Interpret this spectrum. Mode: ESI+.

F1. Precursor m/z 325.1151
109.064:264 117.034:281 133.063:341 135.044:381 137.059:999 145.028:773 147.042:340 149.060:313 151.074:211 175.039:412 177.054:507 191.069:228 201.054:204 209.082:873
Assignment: Formula candidates: C13H17N4O6+, score 0.25. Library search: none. RT 5.9 min.

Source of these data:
Source given for the study: food metagenome
Mass spectrometer: maXis
Study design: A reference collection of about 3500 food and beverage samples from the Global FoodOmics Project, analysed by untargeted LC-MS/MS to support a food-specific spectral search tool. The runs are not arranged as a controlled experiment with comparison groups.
Material: food and beverage
Method: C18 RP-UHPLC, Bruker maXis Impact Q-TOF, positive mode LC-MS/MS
Extract: ethanol
Study: Global Foodomics dataset 3500
